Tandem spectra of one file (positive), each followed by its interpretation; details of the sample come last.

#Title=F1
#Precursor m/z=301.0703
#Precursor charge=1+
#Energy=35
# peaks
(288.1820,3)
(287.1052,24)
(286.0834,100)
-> Best ion formula, uncertain: C16H13O6+. This scan alone may not settle the call. Some main peaks are unassigned, so the spectrum may be mixed. RT 46.5 min.

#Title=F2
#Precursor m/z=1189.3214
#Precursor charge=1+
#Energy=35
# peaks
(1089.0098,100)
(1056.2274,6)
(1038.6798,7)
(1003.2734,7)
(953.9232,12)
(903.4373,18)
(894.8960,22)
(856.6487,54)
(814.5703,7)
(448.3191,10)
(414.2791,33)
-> Best ion formula, uncertain: C54H61O30+. This scan alone may not settle the call. Some main peaks are unassigned, so the spectrum may be mixed. RT 46.4 min.

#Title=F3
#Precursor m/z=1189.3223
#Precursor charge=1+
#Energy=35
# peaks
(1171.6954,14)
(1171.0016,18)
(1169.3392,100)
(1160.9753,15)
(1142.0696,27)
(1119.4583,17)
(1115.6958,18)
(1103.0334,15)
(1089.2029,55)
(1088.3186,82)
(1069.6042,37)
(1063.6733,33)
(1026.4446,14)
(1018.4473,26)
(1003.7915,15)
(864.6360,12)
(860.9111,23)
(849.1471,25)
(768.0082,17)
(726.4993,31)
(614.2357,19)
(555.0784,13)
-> Best ion formula, uncertain: C54H61O30+. This scan alone may not settle the call. Some main peaks are unassigned, so the spectrum may be mixed. RT 46.4 min.

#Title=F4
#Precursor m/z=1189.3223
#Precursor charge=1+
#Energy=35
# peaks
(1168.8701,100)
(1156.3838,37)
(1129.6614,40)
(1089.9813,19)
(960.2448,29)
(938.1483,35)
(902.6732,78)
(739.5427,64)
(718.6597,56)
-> Best ion formula, uncertain: C54H61O30+. This scan alone may not settle the call. Some main peaks are unassigned, so the spectrum may be mixed. RT 46.4 min.

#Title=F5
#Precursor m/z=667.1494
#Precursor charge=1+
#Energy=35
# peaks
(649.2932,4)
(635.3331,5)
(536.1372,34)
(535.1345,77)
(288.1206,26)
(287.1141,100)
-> Ranked ion formulas (unconfirmed): C23H32N4O17P+ (score 0.23, explains 88%). RT 46.2 min.

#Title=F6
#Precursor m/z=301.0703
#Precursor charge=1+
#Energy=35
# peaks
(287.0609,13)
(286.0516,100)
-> Best ion formula, uncertain: C16H13O6+. Some main peaks are unassigned, so the spectrum may be mixed. RT 46.5 min.

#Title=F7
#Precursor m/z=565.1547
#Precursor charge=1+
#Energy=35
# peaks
(549.4140,5)
(435.1117,62) = C17H23O13+
(434.0992,38) = C24H18O8+•
(433.0838,20)
(405.2459,7)
(404.2019,4)
(403.3237,3)
(391.1558,10) = C24H23O5+
(273.1440,71)
(272.0750,91)
(271.0748,100) = C19H11O2+
-> Best ion formula, uncertain: C26H29O14+. This scan alone may not settle the call. RT 46.2 min.

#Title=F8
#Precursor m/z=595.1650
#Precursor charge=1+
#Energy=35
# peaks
(465.1801,33)
(464.1661,40) = C23H28O10+•
(463.0963,14)
(435.3343,2)
(434.2007,4)
(303.1196,54)
(302.1097,100) = C24H14+•
(301.0906,83) = C13H17O8+
(286.1578,2)
-> Best ion formula, uncertain: C27H31O15+. This scan alone may not settle the call. RT 46.4 min.

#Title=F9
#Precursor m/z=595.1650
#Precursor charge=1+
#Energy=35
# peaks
(465.0976,32)
(464.1701,42)
(463.2324,18)
(435.2639,2)
(434.2383,5)
(433.1470,3)
(303.1237,60) = C17H19O5+
(302.1102,100) = C24H14+•
(301.1578,98) = C22H21O+
(287.1526,2)
-> Best ion formula, uncertain: C27H31O15+. RT 46.4 min.
Chance of each structure for C27H31O15 [M]+: Cyanidin-3-O-rutinoside, CC1OC(OCC2OC(Oc3cc4c(O)cc(O)cc4[o+]c3-c3ccc(O)c(O)c3)C(O)C(O)C2O)C(O)C(O)C1O: 15%; not listed: 85%

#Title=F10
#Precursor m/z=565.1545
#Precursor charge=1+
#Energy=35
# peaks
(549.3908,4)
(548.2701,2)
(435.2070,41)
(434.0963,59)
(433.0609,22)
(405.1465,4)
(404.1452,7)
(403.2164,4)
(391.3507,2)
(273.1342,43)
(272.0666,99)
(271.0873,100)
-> Best ion formula, uncertain: C26H29O14+. This scan alone may not settle the call. RT 46.2 min.

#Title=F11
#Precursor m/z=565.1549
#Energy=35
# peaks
(433.1946,44)
(403.1266,4)
(271.0753,100) = C19H11O2+
-> Best ion formula, uncertain: C26H29O14+. This scan alone may not settle the call. RT 46.4 min.

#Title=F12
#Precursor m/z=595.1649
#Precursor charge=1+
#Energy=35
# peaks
(463.1353,35)
(433.1680,3)
(301.1079,100) = C17H17O5+
(286.1125,2)
-> Best ion formula, uncertain: C27H31O15+. This scan alone may not settle the call. RT 46.3 min.

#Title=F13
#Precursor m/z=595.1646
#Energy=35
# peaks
(463.1051,34)
(433.1641,3)
(301.1137,100) = C10H21O10+
(286.1923,2)
-> Best ion formula, uncertain: C27H31O15+. This scan alone may not settle the call. RT 46.3 min.

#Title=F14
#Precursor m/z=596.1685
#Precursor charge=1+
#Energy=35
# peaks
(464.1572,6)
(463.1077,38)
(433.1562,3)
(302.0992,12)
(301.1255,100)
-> Best ion formula, uncertain: C27H31O15+. The selected precursor is its M+1 isotope peak. RT 46.3 min.

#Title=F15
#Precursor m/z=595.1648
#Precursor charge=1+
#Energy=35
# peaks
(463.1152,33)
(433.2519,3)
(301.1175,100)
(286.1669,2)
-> Best ion formula, uncertain: C27H31O15+. This scan alone may not settle the call. Some main peaks are unassigned, so the spectrum may be mixed. RT 46.3 min.

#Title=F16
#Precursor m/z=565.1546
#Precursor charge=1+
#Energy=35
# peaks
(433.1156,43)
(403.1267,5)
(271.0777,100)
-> Best ion formula, uncertain: C26H29O14+. This scan alone may not settle the call. RT 46.4 min.

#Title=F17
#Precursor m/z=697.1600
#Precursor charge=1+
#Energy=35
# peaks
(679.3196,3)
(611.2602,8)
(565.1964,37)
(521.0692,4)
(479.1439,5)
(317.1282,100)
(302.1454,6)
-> Ranked ion formulas (unconfirmed): C24H34N4O18P+ (score 0.12, explains 67%). RT 46.3 min.

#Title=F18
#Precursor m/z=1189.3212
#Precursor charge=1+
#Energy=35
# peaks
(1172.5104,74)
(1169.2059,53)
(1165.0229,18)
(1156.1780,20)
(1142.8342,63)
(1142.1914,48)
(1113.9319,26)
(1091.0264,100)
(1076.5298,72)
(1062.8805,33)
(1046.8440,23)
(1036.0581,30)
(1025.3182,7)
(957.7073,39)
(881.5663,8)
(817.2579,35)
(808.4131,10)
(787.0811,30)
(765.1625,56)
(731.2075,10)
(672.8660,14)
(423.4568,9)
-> Best ion formula, uncertain: C54H61O30+. This scan alone may not settle the call. Some main peaks are unassigned, so the spectrum may be mixed. RT 46.5 min.

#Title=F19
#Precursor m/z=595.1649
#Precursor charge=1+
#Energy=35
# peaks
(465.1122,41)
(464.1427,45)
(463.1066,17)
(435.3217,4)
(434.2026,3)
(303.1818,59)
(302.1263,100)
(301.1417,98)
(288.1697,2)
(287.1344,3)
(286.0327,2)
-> Composition C27H31O15+; not identified further. This scan alone may not settle the call. RT 46.5 min.

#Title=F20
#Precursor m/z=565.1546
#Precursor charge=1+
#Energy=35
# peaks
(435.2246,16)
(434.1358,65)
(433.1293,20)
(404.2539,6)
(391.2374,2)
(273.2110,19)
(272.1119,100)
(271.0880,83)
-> Best ion formula, uncertain: C26H29O14+. This scan alone may not settle the call. RT 46.2 min.

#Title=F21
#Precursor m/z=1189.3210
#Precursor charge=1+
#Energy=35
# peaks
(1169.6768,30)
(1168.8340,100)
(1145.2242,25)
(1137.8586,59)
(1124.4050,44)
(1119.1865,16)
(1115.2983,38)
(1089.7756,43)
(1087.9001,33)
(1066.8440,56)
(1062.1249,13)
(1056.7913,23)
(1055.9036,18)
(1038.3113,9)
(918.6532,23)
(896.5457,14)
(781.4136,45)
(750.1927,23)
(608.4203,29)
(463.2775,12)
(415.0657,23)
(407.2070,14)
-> Best ion formula, uncertain: C54H61O30+. This scan alone may not settle the call. Some main peaks are unassigned, so the spectrum may be mixed. RT 46.5 min.

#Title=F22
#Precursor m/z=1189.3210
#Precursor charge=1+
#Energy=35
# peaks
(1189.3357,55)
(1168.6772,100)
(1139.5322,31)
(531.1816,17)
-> Best ion formula, uncertain: C54H61O30+. This scan alone may not settle the call. Some main peaks are unassigned, so the spectrum may be mixed. RT 46.5 min.

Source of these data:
Listed for the study as a whole: Petroselinum crispum, blank sample
Instrument: LTQ-FT (Thermo Fisher Scientific)
Run details: cultivar: Paramount; treatment: cultivation shelf grown; organism: Petroselinum crispum
Study: LC-MS analysis of parsley
Accession: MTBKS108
